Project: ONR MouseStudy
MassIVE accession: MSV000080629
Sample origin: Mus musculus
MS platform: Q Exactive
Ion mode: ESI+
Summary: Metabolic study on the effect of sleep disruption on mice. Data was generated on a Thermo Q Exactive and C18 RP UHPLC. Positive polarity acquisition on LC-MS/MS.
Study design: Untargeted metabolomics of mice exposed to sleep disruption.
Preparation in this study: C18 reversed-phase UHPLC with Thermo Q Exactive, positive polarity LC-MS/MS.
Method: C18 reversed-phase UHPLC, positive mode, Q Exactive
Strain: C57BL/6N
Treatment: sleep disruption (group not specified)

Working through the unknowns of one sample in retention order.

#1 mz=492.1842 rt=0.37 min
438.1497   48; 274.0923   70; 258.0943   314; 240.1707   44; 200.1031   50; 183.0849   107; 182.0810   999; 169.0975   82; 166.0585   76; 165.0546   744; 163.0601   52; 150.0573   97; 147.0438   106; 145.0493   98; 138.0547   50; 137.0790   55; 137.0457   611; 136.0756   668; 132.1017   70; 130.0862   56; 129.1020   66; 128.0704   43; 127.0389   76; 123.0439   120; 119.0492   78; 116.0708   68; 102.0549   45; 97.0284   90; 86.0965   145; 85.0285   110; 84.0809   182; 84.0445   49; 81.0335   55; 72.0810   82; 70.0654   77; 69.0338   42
Low-mass fragments fit 86.0965 C5H12N+, 85.0285 C4H5O2+, 84.0809 C5H10N+, 72.0810 C4H10N+, 70.0654 C4H8N+.

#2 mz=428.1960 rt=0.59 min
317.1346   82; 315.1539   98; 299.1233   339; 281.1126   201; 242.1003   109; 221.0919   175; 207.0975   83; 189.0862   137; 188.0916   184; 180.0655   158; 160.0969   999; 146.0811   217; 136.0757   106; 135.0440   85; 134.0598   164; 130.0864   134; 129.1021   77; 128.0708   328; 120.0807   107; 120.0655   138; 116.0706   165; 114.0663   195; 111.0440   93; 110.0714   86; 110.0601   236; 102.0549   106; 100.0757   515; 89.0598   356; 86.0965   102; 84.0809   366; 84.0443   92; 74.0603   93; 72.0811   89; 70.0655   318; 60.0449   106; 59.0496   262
Low-mass fragments fit 146.0811 C6H12NO3+, 89.0598 C4H9O2+, 84.0809 C5H10N+, 70.0655 C4H8N+, 59.0496 C3H7O+.

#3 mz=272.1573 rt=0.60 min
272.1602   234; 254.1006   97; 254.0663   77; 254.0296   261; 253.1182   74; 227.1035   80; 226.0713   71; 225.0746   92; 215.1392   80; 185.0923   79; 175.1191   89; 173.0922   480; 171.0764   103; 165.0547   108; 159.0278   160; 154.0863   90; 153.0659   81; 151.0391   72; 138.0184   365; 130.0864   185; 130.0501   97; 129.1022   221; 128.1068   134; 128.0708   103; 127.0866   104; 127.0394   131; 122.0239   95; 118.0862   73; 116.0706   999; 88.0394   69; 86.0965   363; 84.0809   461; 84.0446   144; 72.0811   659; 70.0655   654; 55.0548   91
Low-mass fragments fit 116.0706 C5H10NO2+, 86.0965 C5H12N+, 84.0809 C5H10N+, 72.0811 C4H10N+, 70.0655 C4H8N+.

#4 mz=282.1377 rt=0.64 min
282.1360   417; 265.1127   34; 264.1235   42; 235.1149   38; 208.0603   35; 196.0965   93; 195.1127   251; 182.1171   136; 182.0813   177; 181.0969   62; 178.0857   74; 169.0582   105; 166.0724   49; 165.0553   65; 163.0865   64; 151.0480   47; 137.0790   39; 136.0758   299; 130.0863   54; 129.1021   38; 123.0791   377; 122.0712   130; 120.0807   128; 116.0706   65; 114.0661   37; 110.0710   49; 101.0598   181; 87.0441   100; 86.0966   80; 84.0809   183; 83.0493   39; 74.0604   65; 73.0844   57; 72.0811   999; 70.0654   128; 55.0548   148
Low-mass fragments fit 120.0807 C8H10N+, 84.0809 C5H10N+, 72.0811 C4H10N+, 70.0654 C4H8N+, 55.0548 C4H7+.

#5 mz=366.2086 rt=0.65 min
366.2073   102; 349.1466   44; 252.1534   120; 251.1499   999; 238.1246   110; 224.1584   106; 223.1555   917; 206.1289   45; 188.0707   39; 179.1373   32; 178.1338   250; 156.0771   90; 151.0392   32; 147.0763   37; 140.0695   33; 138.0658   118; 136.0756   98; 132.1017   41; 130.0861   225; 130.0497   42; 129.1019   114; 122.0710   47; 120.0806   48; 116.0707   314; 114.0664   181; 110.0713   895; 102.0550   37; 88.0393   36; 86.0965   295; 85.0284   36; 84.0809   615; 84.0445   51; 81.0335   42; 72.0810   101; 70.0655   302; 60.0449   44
Low-mass fragments fit 138.0658 C6H8N3O+, 116.0707 C5H10NO2+, 86.0965 C5H12N+, 84.0809 C5H10N+, 70.0655 C4H8N+.

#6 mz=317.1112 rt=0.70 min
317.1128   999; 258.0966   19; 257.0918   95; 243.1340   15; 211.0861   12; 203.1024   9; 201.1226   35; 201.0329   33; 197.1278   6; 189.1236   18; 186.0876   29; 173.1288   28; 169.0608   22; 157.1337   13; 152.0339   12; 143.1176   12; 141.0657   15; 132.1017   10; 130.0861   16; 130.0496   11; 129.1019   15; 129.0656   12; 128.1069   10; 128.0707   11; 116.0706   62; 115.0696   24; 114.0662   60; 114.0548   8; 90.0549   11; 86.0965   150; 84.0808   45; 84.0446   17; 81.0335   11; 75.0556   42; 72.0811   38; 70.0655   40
Low-mass fragments fit 116.0706 C5H10NO2+, 86.0965 C5H12N+, 84.0808 C5H10N+, 75.0556 C2H7N2O+, 70.0655 C4H8N+.

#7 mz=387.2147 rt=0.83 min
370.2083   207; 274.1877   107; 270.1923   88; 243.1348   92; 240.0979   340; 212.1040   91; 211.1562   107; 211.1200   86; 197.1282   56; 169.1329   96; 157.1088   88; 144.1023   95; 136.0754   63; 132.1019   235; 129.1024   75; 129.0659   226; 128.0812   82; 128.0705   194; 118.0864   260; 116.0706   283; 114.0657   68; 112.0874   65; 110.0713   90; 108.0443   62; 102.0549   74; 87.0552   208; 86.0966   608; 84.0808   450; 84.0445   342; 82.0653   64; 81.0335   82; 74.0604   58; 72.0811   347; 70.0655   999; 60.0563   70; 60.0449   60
Low-mass fragments fit 86.0966 C5H12N+, 84.0808 C5H10N+, 84.0445 C4H6NO+, 72.0811 C4H10N+, 70.0655 C4H8N+.

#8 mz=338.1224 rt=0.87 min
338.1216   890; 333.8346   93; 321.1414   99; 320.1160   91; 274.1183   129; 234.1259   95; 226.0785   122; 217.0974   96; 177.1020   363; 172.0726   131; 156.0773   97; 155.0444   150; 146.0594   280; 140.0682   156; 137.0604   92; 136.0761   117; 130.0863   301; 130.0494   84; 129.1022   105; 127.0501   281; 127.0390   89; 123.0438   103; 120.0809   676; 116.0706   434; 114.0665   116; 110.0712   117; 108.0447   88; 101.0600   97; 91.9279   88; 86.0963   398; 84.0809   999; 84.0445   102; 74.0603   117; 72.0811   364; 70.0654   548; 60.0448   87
Ion formula probably C16H20NO7+. The call may need more than this one scan.
Possible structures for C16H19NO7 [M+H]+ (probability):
  1-DL-(Indole-3-acetyl)-myo-inositol, O=C(Cc1c[nH]c2ccccc12)OC1C(O)C(O)C(O)C(O)C1O 0.15
  Iaa-glucose, O=C(Cc1c[nH]c2ccccc12)OC1OC(CO)C(O)C(O)C1O 0.06
  something else 0.79
